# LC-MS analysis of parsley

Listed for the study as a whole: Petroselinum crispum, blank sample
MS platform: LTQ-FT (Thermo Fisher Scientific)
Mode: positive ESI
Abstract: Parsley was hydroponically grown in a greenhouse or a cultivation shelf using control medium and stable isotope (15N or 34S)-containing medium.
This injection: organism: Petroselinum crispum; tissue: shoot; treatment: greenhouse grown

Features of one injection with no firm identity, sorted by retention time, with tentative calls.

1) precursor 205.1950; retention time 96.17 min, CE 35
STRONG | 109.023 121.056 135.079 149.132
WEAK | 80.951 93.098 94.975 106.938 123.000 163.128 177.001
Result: Tentative composition C15H25+. Some main peaks are unassigned, so the spectrum may be mixed.

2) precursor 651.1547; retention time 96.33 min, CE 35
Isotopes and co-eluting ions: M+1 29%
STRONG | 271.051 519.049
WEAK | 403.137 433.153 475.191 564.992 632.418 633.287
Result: Ranked ion formulas (unconfirmed): C21H37N2O17P2+ (score 0.11, explains 79%).

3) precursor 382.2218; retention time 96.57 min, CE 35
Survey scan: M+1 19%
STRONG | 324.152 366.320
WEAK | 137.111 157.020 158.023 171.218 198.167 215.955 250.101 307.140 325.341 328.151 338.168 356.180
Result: Tentative composition C20H32NO6+. This scan alone may not settle the call. Some main peaks are unassigned, so the spectrum may be mixed.

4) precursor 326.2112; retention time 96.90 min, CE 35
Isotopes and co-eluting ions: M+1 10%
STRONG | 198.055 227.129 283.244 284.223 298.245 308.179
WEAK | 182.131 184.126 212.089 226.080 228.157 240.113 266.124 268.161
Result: Tentative composition C21H28NO2+. This scan alone may not settle the call.

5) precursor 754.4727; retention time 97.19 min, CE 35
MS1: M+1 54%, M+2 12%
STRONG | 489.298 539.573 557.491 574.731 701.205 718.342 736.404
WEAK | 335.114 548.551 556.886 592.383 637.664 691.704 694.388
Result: Tentative composition C40H68NO12+. Some main peaks are unassigned, so the spectrum may be mixed.

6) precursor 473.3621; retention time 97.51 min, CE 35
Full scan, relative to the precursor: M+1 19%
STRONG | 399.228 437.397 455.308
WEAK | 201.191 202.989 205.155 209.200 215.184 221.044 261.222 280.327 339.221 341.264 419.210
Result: Tentative composition C30H49O4+. Some main peaks are unassigned, so the spectrum may be mixed.

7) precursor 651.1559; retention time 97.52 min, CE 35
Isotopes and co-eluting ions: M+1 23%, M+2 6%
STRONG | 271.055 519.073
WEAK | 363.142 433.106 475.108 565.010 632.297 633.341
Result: Tentative composition C29H31O17+. Estimated probability 0.55.
Ranked candidates: 16% Malonylapiin, O=C(O)CC(=O)OCC1OC(Oc2cc(O)c3c(=O)cc(-c4ccc(O)cc4)oc3c2)C(OC2OCC(O)(CO)C2O)C(O)C1O as [M+H]+ | 5% Apigenin 7-O-(6''-malonyl-apiosyl-glucoside), O=C(O)CC(=O)OCC1OC(OCC2OC(Oc3cc(O)c4c(=O)cc(-c5ccc(O)cc5)oc4c3)C(O)C(O)C2O)C(O)C1O as [M+H]+ | 5% O=C(O)CC(=O)OCC1OC(Oc2cc3c(O)cc(O)cc3[o+]c2-c2ccc(O)cc2)C(OC2OCC(O)C(O)C2O)C(O)C1O as [M]+ | 74% not listed

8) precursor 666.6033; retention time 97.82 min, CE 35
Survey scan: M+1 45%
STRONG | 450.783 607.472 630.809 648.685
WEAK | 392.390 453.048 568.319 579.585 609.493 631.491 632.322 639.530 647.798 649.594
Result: Tentative composition C41H80NO5+. This scan alone may not settle the call. Some main peaks are unassigned, so the spectrum may be mixed.

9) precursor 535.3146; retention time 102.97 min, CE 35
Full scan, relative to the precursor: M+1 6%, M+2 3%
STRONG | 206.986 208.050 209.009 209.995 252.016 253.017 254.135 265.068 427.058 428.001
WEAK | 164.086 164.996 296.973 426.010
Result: Ranked ion formulas (unconfirmed): C24H47N4O7S+ (score 0.27, explains 71%).

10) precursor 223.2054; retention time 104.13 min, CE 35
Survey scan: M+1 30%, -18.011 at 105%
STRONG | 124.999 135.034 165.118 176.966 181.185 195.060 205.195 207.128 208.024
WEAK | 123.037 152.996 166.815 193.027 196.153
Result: Composition C15H27O+; not identified further. Some main peaks are unassigned, so the spectrum may be mixed.

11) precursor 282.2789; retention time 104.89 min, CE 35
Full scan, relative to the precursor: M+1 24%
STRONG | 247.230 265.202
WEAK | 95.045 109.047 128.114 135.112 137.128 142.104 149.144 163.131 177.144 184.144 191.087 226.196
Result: Tentative composition C18H36NO+. This scan alone may not settle the call. Some main peaks are unassigned, so the spectrum may be mixed.

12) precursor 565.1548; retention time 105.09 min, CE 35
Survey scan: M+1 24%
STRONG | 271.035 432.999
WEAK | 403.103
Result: Tentative composition C26H29O14+. This scan alone may not settle the call. Some main peaks are unassigned, so the spectrum may be mixed.

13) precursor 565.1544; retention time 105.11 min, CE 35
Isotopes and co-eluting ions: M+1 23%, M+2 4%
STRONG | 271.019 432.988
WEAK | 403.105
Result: Tentative composition C26H29O14+. This scan alone may not settle the call. Some main peaks are unassigned, so the spectrum may be mixed.

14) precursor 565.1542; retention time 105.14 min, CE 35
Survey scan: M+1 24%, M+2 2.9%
STRONG | 271.081 [C12H15O7+] 433.090 [C24H17O8+]
WEAK | 403.030
Result: Tentative composition C26H29O14+. Estimated probability 0.72.

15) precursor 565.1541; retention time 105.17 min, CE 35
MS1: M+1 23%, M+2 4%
STRONG | 271.029 [C7H11O11+] 433.058
WEAK | 272.090 403.115 434.086 [C20H18O11+•]
Result: Tentative composition C26H29O14+. This scan alone may not settle the call. Estimated probability 0.71.
